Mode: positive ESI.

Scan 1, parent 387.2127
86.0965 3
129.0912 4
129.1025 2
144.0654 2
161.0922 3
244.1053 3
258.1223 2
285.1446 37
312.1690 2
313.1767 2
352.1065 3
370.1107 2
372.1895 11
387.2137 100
Small ions: 161.0922 C6H13N2O3+, 144.0654 C6H10NO3+, 129.1025 C6H13N2O+, 129.0912 C7H13O2+, 86.0965 C5H12N+. Ranked ion formulas (unconfirmed): C18H31N2O7+ (score 0.37, explains 74%). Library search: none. RT = 3.6 min

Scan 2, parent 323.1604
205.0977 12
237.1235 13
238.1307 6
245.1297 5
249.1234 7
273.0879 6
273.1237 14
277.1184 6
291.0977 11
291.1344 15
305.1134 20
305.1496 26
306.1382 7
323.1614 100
Tentative composition C16H23N2O5+. Confidence 0.81. RT = 3.7 min.
Annotated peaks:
  m/z 205.0977 C11H13N2O2+
  m/z 237.1235 C12H17N2O3+
  m/z 238.1307 C12H18N2O3+•
  m/z 249.1234 C13H17N2O3+
  m/z 273.1237 C15H17N2O3+
  m/z 277.1184 C14H17N2O4+
  m/z 291.1344 C15H19N2O4+
  m/z 305.1496 C16H21N2O4+
  m/z 323.1614 C16H23N2O5+ (precursor)

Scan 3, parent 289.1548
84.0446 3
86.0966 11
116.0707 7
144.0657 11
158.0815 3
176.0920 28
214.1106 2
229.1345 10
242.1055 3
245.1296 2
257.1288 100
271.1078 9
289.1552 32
[M+H]+ of C16H20N2O3; best candidate, uncertain: COC(=O)c1ccc(C)cc1C1=NC(C)(C(C)C)C(=O)N1. Confidence 0.60. RT = 3.7 min.
Ranked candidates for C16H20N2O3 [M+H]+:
  0.60 COC(=O)c1ccc(C)cc1C1=NC(C)(C(C)C)C(=O)N1
  0.16 Imazamethabenz methyl (meta), COC(=O)c1cc(C)ccc1C1=NC(C)(C(C)C)C(=O)N1
  0.06 Rollipyrrole, C=CC1=C(C)C(=O)NC1(C=C1NC(=O)C(CC)=C1C)OC
  0.04 CCC1=C(C)C(=O)NC1=Cc1[nH]c(C)c(C(=O)OC)c1C
  0.14 none of these
Annotated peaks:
  m/z 86.0966 C5H12N+
  m/z 116.0707 C5H10NO2+
  m/z 144.0657 C6H10NO3+
  m/z 229.1345 C14H17N2O+
  m/z 257.1288 C15H17N2O2+
  m/z 289.1552 C16H21N2O3+ (precursor)

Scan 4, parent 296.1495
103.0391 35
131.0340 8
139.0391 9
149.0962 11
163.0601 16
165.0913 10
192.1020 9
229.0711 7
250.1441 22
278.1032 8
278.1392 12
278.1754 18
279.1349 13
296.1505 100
Ion C15H22NO5+, likely [M+H]+ of C15H21NO5; structure open. Confidence 0.87. RT = 3.7 min.
Annotated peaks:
  m/z 103.0391 C4H7O3+
  m/z 131.0340 C5H7O4+
  m/z 139.0391 C7H7O3+
  m/z 149.0962 C10H13O+
  m/z 163.0601 C6H11O5+
  m/z 165.0913 C10H13O2+
  m/z 192.1020 C11H14NO2+
  m/z 250.1441 C14H20NO3+
  m/z 278.1392 C15H20NO4+
  m/z 296.1505 C15H22NO5+ (precursor)

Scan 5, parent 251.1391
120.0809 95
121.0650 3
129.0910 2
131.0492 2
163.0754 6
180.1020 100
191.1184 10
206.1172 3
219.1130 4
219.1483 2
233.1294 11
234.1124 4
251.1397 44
[M+H]+ of C13H18N2O3; a weak lead is COC(=O)C(Cc1ccccc1)NC(=O)C(C)N or something close to it. Confidence 0.63. RT = 3.7 min.
Ranked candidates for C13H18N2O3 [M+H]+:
  0.63 COC(=O)C(Cc1ccccc1)NC(=O)C(C)N
  0.37 none of these
Annotated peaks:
  m/z 120.0809 C8H10N+
  m/z 163.0754 C10H11O2+
  m/z 180.1020 C10H14NO2+
  m/z 191.1184 C11H15N2O+
  m/z 233.1294 C13H17N2O2+
  m/z 251.1397 C13H19N2O3+ (precursor)

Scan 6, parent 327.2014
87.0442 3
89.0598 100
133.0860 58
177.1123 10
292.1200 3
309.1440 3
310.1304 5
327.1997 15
[M+H]+ of C14H30O8; a weak lead is heptaethylene glycol, OCCOCCOCCOCCOCCOCCOCCO or something close to it. Confidence 0.69. RT = 3.8 min.
Ranked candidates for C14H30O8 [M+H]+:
  0.14 heptaethylene glycol, OCCOCCOCCOCCOCCOCCOCCO
  0.86 none of these
Annotated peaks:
  m/z 89.0598 C4H9O2+
  m/z 133.0860 C6H13O3+
  m/z 177.1123 C8H17O4+
  m/z 327.1997 C14H31O8+ (precursor)

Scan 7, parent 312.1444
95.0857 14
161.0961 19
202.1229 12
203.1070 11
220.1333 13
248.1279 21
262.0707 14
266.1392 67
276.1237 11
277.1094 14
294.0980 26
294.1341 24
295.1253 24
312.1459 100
[M+H]+ of C15H21NO6; best candidate, uncertain: Domoic acid, CC(=CC=CC(C)C(=O)O)C1CNC(C(=O)O)C1CC(=O)O. Confidence 0.53. RT = 3.8 min.
Ranked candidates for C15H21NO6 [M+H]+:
  0.53 Domoic acid, CC(=CC=CC(C)C(=O)O)C1CNC(C(=O)O)C1CC(=O)O
  0.47 none of these
Annotated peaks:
  m/z 95.0857 C7H11+
  m/z 161.0961 C11H13O+
  m/z 202.1229 C13H16NO+
  m/z 203.1070 C13H15O2+
  m/z 220.1333 C13H18NO2+
  m/z 248.1279 C14H18NO3+
  m/z 266.1392 C14H20NO4+
  m/z 276.1237 C15H18NO4+
  m/z 294.1341 C15H20NO5+
  m/z 312.1459 C15H22NO6+ (precursor)

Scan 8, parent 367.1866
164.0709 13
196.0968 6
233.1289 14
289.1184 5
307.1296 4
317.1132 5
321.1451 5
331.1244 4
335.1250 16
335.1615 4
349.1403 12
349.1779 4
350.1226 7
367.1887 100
Tentative composition C18H27N2O6+. This ion alone may not settle the call. RT = 3.8 min

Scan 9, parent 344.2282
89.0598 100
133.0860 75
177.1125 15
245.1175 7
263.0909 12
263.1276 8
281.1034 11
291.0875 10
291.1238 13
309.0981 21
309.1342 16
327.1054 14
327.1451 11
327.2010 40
Likely heptaethylene glycol, OCCOCCOCCOCCOCCOCCOCCO or a close isomer (C14H30O8, [M+NH4]+). Confidence 0.89. RT = 3.8 min.
Ranked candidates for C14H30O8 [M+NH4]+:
  0.14 heptaethylene glycol, OCCOCCOCCOCCOCCOCCOCCO
  0.86 none of these
Annotated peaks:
  m/z 89.0598 C4H9O2+
  m/z 133.0860 C6H13O3+
  m/z 177.1125 C8H17O4+
  m/z 327.2010 C14H31O8+

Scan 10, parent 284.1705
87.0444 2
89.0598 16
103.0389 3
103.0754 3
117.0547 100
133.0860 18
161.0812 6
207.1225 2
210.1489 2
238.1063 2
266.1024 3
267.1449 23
[M+NH4]+ of C11H22O7; best candidate, uncertain: COC(=O)COCCOCCOCCOCCO. Likely class: Carboxylic acids and derivatives. Confidence 0.68. RT = 3.8 min.
Ranked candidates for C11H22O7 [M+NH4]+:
  0.68 COC(=O)COCCOCCOCCOCCO
  0.32 none of these
Annotated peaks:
  m/z 89.0598 C4H9O2+
  m/z 117.0547 C5H9O3+
  m/z 133.0860 C6H13O3+
  m/z 267.1449 C11H23O7+

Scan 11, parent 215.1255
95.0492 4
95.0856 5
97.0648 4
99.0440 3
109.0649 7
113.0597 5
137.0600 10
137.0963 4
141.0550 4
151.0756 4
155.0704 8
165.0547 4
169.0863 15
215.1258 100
Ion formula C9H20NaO4+; adduct and structure open. This ion alone may not settle the call. RT = 3.9 min

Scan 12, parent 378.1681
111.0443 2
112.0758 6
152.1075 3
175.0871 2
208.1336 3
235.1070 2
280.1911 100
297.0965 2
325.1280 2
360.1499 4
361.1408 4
Precursor loses H3PO4 to 280.1911. Small ions: 112.0758 C6H10NO+. No confident formula. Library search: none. RT = 3.9 min

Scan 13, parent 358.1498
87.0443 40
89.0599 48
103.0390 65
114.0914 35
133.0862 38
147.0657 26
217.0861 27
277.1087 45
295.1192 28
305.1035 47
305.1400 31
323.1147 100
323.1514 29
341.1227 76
Ion formula C16H24NO8+; adduct and structure open. Confidence 1.00. RT = 3.9 min.
Annotated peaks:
  m/z 87.0443 C4H7O2+
  m/z 89.0599 C4H9O2+
  m/z 103.0390 C4H7O3+
  m/z 133.0862 C6H13O3+
  m/z 147.0657 C6H11O4+
  m/z 217.0861 C13H13O3+
  m/z 341.1227 C16H21O8+

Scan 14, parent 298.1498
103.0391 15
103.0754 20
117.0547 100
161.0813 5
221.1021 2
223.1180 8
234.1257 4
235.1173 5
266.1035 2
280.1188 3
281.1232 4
[M+NH4]+ of C11H20O8; best candidate, uncertain: COC(=O)COCCOCCOCCOCC(=O)O. Likely class: Carboxylic acids and derivatives. Confidence 0.57. RT = 4.0 min.
Ranked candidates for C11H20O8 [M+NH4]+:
  0.57 COC(=O)COCCOCCOCCOCC(=O)O
  0.43 none of these
Annotated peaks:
  m/z 103.0391 C4H7O3+
  m/z 103.0754 C5H11O2+
  m/z 117.0547 C5H9O3+
  m/z 161.0813 C7H13O4+
  m/z 223.1180 C9H19O6+
  m/z 235.1173 C10H19O6+
  m/z 281.1232 C11H21O8+

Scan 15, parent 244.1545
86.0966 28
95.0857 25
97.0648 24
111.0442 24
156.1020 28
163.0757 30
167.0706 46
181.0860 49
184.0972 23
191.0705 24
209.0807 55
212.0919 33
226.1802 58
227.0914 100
Tentative composition C12H22NO4+. The call may need more than this one scan. Confidence 0.58. RT = 4.0 min.
Annotated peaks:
  m/z 95.0857 C7H11+
  m/z 97.0648 C6H9O+
  m/z 111.0442 C6H7O2+
  m/z 156.1020 C8H14NO2+
  m/z 163.0757 C10H11O2+
  m/z 167.0706 C9H11O3+
  m/z 181.0860 C10H13O3+
  m/z 184.0972 C9H14NO3+

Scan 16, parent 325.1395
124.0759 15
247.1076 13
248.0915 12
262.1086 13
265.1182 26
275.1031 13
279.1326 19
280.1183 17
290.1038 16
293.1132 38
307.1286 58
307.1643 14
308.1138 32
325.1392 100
Ion C15H21N2O6+, likely [M+H]+ of C15H20N2O6; structure open. This scan alone may not settle the call. Confidence 0.80. RT = 4.0 min.
Annotated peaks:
  m/z 124.0759 C7H10NO+
  m/z 247.1076 C13H15N2O3+
  m/z 248.0915 C13H14NO4+
  m/z 262.1086 C14H16NO4+
  m/z 265.1182 C13H17N2O4+
  m/z 275.1031 C14H15N2O4+
  m/z 280.1183 C14H18NO5+
  m/z 293.1132 C14H17N2O5+
  m/z 307.1286 C15H19N2O5+
  m/z 308.1138 C15H18NO6+
  m/z 325.1392 C15H21N2O6+ (precursor)

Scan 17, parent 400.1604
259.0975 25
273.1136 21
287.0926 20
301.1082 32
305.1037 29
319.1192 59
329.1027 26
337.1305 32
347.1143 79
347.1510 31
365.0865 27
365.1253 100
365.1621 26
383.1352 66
Ion C18H26NO9+, likely [M+NH4]+ of C18H22O9; structure open. RT = 4.0 min

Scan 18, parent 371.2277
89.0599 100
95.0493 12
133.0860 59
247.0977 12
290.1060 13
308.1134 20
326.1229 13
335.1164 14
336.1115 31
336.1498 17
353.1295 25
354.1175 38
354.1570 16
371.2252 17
[M+H]+ of C16H34O9; best candidate, uncertain: Octaethylene glycol, OCCOCCOCCOCCOCCOCCOCCOCCO. RT = 4.0 min

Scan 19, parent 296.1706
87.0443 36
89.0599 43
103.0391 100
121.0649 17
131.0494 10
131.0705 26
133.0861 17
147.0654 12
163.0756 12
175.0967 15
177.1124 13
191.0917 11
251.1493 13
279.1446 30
[M+NH4]+ of C12H22O7; best candidate, uncertain: 1,4,7,10,13,16-hexaoxacyclooctadecan-2-one, O=C1COCCOCCOCCOCCOCCO1. Confidence 0.64. RT = 4.1 min.
Ranked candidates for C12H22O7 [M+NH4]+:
  0.64 1,4,7,10,13,16-hexaoxacyclooctadecan-2-one, O=C1COCCOCCOCCOCCOCCO1
  0.36 none of these
Annotated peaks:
  m/z 87.0443 C4H7O2+
  m/z 89.0599 C4H9O2+
  m/z 103.0391 C4H7O3+
  m/z 121.0649 C8H9O+
  m/z 131.0494 C9H7O+
  m/z 131.0705 C6H11O3+
  m/z 133.0861 C6H13O3+
  m/z 147.0654 C6H11O4+
  m/z 163.0756 C10H11O2+
  m/z 175.0967 C8H15O4+
  m/z 177.1124 C8H17O4+
  m/z 191.0917 C8H15O5+
  m/z 251.1493 C11H23O6+
  m/z 279.1446 C12H23O7+

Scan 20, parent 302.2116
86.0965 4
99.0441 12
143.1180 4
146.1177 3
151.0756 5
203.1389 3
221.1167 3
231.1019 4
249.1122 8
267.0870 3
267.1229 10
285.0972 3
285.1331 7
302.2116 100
Small ions: 151.0756 C9H11O2+, 146.1177 C7H16NO2+, 99.0441 C5H7O2+, 86.0965 C5H12N+. No confident formula. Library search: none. RT = 4.1 min

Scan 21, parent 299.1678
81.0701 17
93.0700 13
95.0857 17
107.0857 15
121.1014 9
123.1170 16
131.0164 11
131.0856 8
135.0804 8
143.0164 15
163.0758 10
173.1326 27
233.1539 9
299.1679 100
Tentative composition C16H27O3S+. Confidence 0.75. RT = 4.2 min.
Annotated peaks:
  m/z 81.0701 C6H9+
  m/z 93.0700 C7H9+
  m/z 95.0857 C7H11+
  m/z 107.0857 C8H11+
  m/z 121.1014 C9H13+
  m/z 123.1170 C9H15+
  m/z 131.0164 C5H7O2S+
  m/z 131.0856 C10H11+
  m/z 135.0804 C9H11O+
  m/z 143.0164 C6H7O2S+
  m/z 163.0758 C10H11O2+
  m/z 173.1326 C13H17+
  m/z 233.1539 C15H21O2+
  m/z 299.1679 C16H27O3S+ (precursor)

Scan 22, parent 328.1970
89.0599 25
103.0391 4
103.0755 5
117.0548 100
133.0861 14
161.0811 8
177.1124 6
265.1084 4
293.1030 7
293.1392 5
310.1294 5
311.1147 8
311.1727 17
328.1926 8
[M+NH4]+ of C13H26O8; a weak lead is COC(=O)COCCOCCOCCOCCOCCO or something close to it. Confidence 0.52. RT = 4.2 min.
Ranked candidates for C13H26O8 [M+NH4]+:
  0.24 COC(=O)COCCOCCOCCOCCOCCO
  0.76 none of these
Annotated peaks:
  m/z 89.0599 C4H9O2+
  m/z 103.0755 C5H11O2+
  m/z 117.0548 C5H9O3+
  m/z 133.0861 C6H13O3+
  m/z 161.0811 C7H13O4+
  m/z 177.1124 C8H17O4+

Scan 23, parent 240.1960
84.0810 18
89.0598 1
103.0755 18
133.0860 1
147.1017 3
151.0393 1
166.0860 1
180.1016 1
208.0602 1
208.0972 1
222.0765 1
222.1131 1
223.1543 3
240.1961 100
Tentative composition C14H26NO2+. Confidence 0.75. RT = 4.2 min.
Ranked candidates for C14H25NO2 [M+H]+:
  0.18 methyl 2-cyclohexyl-2-piperidin-2-ylacetate, COC(=O)C(C1CCCCC1)C1CCCCN1
  0.82 none of these
Annotated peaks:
  m/z 84.0810 C5H10N+
  m/z 103.0755 C5H11O2+
  m/z 240.1961 C14H26NO2+ (precursor)

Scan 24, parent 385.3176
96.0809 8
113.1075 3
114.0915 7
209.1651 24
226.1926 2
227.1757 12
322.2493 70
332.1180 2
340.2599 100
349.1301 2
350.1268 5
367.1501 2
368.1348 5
Precursor loses C2H7N to 340.2599. Small ions: 114.0915 C6H12NO+, 96.0809 C6H10N+. Ranked ion formulas (unconfirmed): C20H41N4O3+ (score 0.31, explains 71%). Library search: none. RT = 4.2 min

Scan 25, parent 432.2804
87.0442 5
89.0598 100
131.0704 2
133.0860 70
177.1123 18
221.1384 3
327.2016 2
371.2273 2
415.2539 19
[M+NH4]+ of C18H38O10, probably Nonaethylene glycol, OCCOCCOCCOCCOCCOCCOCCOCCOCCO. Likely class: Organooxygen compounds. Confidence 0.88. RT = 4.2 min.
Ranked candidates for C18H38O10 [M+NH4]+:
  0.88 Nonaethylene glycol, OCCOCCOCCOCCOCCOCCOCCOCCOCCO
  0.12 none of these
Annotated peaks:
  m/z 87.0442 C4H7O2+
  m/z 89.0598 C4H9O2+ (*CCOCCO)
  m/z 133.0860 C6H13O3+ (*CCOCCOCCO)
  m/z 177.1123 C8H17O4+ (*CCOCCOCCOCCO)
  m/z 415.2539 C18H39O10+

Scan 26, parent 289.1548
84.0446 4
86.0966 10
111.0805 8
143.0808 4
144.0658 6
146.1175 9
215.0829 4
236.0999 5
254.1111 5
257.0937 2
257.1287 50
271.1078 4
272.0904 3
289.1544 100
Ion C16H21N2O3+, likely [M+H]+ of C16H20N2O3; structure open. Confidence 0.73. RT = 4.3 min.
Annotated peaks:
  m/z 84.0446 C4H6NO+
  m/z 86.0966 C5H12N+
  m/z 111.0805 C7H11O+
  m/z 143.0808 C6H11N2O2+
  m/z 144.0658 C6H10NO3+
  m/z 146.1175 C7H16NO2+
  m/z 257.1287 C15H17N2O2+
  m/z 289.1544 C16H21N2O3+ (precursor)

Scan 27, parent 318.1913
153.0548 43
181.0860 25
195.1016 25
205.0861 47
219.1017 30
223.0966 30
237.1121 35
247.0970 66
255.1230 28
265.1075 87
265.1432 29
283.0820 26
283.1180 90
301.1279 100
Probably not a sample metabolite as such: calcium adduct ion, CaC10H31N4O3Na+. Confidence 0.60. RT = 4.3 min

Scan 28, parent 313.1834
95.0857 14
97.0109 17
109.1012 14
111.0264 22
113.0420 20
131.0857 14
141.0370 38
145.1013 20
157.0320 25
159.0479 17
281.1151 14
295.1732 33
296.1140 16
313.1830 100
Tentative composition C17H29O3S+. This scan alone may not settle the call. Confidence 0.83. RT = 4.4 min.
Annotated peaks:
  m/z 95.0857 C7H11+
  m/z 97.0109 C5H5S+
  m/z 109.1012 C8H13+
  m/z 111.0264 C6H7S+
  m/z 113.0420 C6H9S+
  m/z 131.0857 C10H11+
  m/z 141.0370 C7H9OS+
  m/z 145.1013 C11H13+
  m/z 157.0320 C7H9O2S+
  m/z 159.0479 C7H11O2S+
  m/z 295.1732 C17H27O2S+
  m/z 313.1830 C17H29O3S+ (precursor)

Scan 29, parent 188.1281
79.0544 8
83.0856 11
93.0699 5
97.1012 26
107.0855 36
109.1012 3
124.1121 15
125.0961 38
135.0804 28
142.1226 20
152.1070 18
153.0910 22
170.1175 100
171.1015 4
[M+H]+ of C9H17NO3; best candidate, uncertain: 9-amino-9-oxononanoic acid, NC(=O)CCCCCCCC(=O)O. Likely class: Fatty Acyls. Confidence 0.53. RT = 4.5 min.
Ranked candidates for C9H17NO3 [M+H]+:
  0.53 9-amino-9-oxononanoic acid, NC(=O)CCCCCCCC(=O)O
  0.07 8-amino-7-oxononanoic acid, CC(N)C(=O)CCCCCC(=O)O
  0.05 8-amino-2-methyl-8-oxooctanoic acid, CC(CCCCCC(N)=O)C(=O)O
  0.35 none of these
Annotated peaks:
  m/z 79.0544 C6H7+
  m/z 83.0856 C6H11+
  m/z 93.0699 C7H9+
  m/z 97.1012 C7H13+
  m/z 107.0855 C8H11+
  m/z 124.1121 C8H14N+
  m/z 125.0961 C8H13O+
  m/z 135.0804 C9H11O+
  m/z 142.1226 C8H16NO+
  m/z 152.1070 C9H14NO+
  m/z 153.0910 C9H13O2+
  m/z 170.1175 C9H16NO2+

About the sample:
Acquired on: Q Exactive
Preparation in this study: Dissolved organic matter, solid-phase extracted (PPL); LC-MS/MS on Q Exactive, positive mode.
Material: dissolved organic matter
Method: Q Exactive, positive mode, MS2
Title: DOM Interlab-LCMS Lab1
MassIVE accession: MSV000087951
